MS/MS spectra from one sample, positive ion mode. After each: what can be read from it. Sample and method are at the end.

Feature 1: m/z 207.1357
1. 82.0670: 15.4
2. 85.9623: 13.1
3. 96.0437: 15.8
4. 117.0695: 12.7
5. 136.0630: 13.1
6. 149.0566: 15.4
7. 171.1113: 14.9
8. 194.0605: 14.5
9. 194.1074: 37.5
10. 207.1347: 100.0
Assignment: Low-mass fragments fit 117.0695 C9H9+. Elutes at 3.1 min.

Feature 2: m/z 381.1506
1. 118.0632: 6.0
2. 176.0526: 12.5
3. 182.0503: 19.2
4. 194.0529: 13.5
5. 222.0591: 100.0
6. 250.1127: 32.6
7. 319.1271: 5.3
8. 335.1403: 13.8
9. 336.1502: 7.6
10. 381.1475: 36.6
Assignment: Ion formula probably C18H25N2O5S+. This scan alone may not settle the call. (p = 0.53). Elutes at 3.1 min.
Annotated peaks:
176.0526: C10H10NS+
182.0503: C8H10N2OS+•
222.0591: C11H12NO2S+
319.1271: C16H19N2O5+
335.1403: C17H23N2O3S+
381.1475: C18H25N2O5S+ precursor

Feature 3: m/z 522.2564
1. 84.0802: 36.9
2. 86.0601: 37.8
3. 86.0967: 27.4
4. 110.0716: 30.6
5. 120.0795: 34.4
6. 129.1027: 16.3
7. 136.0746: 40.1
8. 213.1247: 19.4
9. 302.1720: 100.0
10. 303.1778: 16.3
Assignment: Likely formula C24H35N5O8 ([M+H]+, ion C24H36N5O8+). Likely class: Carboxylic acids and derivatives. This scan alone may not settle the call. (p = 0.91). Elutes at 2.4 min.
Annotated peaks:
84.0802: C5H10N+
86.0601: C4H8NO+
86.0967: C5H12N+
110.0716: C5H8N3+
129.1027: C6H13N2O+
213.1247: C10H17N2O3+
302.1720: C13H24N3O5+

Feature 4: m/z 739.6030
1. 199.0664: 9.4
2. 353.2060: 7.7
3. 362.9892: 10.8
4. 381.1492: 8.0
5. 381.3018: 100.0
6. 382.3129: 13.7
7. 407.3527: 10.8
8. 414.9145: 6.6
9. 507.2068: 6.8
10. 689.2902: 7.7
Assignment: Likely the lipid MG 18:0 (C21H42O4, [2M+Na]+). This ion alone may not settle the call. (p = 0.81). Elutes at 7.0 min.
Annotated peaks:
381.3018: C23H41O4+
407.3527: C24H48NaO3+

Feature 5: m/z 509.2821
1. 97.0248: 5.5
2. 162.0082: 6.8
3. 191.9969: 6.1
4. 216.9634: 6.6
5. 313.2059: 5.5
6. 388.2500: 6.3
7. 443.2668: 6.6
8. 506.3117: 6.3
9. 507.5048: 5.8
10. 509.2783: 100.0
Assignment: Ion formula probably C29H43NaO4P+. This ion alone may not settle the call. Elutes at 6.2 min.

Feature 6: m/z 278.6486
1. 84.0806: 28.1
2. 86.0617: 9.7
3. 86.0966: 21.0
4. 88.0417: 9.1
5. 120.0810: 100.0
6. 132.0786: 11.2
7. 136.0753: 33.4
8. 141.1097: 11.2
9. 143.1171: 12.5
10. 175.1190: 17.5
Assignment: No annotation. Elutes at 2.3 min.

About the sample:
Species named by the depositors: Homo sapiens
Instrument: maXis
Study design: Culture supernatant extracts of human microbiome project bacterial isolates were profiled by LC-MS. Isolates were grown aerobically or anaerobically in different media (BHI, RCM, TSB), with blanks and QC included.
Extract: SPE, 100% methanol elution
Material: culture supernatant
Medium: reinforced clostridial medium
Setting: anaerobic
Method: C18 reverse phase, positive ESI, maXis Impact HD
Strain: Prevotella sp. F0108
Dataset: HMP cultures full set
